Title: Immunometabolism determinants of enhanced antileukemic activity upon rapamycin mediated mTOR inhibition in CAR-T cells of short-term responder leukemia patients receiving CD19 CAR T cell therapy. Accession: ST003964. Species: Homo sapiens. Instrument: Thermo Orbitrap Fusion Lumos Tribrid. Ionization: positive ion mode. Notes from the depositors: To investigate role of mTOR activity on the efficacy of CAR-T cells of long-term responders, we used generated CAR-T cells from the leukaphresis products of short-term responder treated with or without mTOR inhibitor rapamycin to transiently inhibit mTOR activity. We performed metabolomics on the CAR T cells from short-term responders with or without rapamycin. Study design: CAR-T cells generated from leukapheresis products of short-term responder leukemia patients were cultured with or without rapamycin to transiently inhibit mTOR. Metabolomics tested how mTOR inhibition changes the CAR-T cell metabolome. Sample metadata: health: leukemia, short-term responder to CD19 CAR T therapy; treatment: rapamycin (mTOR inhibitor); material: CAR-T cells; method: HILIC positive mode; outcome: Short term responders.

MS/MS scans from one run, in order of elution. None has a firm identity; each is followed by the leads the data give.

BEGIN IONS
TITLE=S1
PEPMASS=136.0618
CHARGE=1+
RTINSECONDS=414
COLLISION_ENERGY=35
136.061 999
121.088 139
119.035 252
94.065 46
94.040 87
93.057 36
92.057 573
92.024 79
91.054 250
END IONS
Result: Ion formula C5H6N5+; adduct and structure open.

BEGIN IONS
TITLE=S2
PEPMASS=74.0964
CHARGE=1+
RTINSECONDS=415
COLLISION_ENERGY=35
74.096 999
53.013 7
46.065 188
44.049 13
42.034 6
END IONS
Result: Ion formula C4H12N+; adduct and structure open. Class: Organonitrogen compounds. Possibly formed in the source.
Fragment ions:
m/z 44.049 C2H6N+ (loss of C2H6)
m/z 46.065 C2H8N+ (loss of C2H4)
m/z 74.096 C4H12N+ precursor

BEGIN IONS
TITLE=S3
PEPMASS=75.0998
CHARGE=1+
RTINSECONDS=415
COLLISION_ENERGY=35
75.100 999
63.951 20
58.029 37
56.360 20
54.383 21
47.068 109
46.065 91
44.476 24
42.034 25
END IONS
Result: Ion formula C4H12N+; adduct and structure open. The selected precursor is its M+1 isotope peak.

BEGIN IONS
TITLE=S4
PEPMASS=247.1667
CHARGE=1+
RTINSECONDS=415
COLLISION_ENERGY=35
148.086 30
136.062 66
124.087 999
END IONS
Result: Tentative composition C12H19N6+.
Fragment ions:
m/z 124.087 C6H10N3+
m/z 136.062 C5H6N5+

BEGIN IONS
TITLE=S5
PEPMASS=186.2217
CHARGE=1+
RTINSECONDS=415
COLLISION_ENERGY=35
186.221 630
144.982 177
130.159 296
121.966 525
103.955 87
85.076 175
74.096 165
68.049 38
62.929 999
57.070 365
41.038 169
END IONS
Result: Ion formula C12H28N+; adduct and structure open. Much of the strong signal is not assigned to this ion.

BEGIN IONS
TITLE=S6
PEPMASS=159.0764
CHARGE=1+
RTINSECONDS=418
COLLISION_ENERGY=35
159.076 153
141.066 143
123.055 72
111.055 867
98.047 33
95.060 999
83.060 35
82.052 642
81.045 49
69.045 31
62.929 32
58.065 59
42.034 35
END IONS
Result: [M+H]+ of C6H10N2O3; best candidate, uncertain: 1-(1H-imidazol-4-yl)propane-1,2,3-triol, OCC(O)C(O)c1c[nH]cn1. Class: Azoles.
Candidates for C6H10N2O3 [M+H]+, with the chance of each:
1-(1H-imidazol-4-yl)propane-1,2,3-triol, OCC(O)C(O)c1c[nH]cn1: 0.67
1-(1H-imidazol-2-yl)propane-1,2,3-triol, OCC(O)C(O)c1ncc[nH]1: 0.03
not listed: 0.30
Fragment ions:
m/z 58.065 C3H8N+
m/z 81.045 C4H5N2+ (loss of C2H6O3)
m/z 95.060 C5H7N2+ (loss of CH2O2 + H2O)
m/z 111.055 C5H7N2O+ (loss of CH4O2)
m/z 123.055 C6H7N2O+ (loss of 2 H2O)
m/z 141.066 C6H9N2O2+ (loss of H2O)
m/z 159.076 C6H11N2O3+ precursor

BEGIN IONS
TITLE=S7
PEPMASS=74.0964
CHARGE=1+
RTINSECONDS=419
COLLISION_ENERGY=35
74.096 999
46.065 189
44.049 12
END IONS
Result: Ion formula C4H12N+; adduct and structure open. Class: Organonitrogen compounds. Possibly formed in the source.
Fragment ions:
m/z 44.049 C2H6N+ (loss of C2H6)
m/z 46.065 C2H8N+ (loss of C2H4)
m/z 74.096 C4H12N+ precursor

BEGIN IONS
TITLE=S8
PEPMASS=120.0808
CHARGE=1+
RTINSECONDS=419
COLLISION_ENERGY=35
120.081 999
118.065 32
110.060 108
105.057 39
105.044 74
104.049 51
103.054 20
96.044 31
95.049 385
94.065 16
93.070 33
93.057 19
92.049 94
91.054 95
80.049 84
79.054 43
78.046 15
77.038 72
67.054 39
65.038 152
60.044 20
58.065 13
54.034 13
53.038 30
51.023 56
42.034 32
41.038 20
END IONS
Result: Ion formula C8H10N+; adduct and structure open. Class: Pyridines and derivatives.
Fragment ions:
m/z 41.038 C3H5+ (loss of C5H5N)
m/z 42.034 C2H4N+ (loss of C6H6)
m/z 51.023 C4H3+ (loss of C4H7N)
m/z 53.038 C4H5+ (loss of C4H5N)
m/z 65.038 C5H5+ (loss of C3H5N)
m/z 67.054 C5H7+ (loss of C3H3N)
m/z 77.038 C6H5+ (loss of C2H5N)
m/z 79.054 C6H7+ (loss of C2H3N)
m/z 80.049 C5H6N+ (loss of C3H4)
m/z 91.054 C7H7+ (loss of CH3N)
m/z 92.049 C6H6N+ (loss of C2H4)
m/z 93.070 C7H9+ (loss of HCN)
m/z 94.065 C6H8N+ (loss of C2H2)
m/z 103.054 C8H7+ (loss of NH3)
m/z 104.049 C7H6N+ (loss of CH4)
m/z 105.057 C7H7N+•
m/z 120.081 C8H10N+ precursor
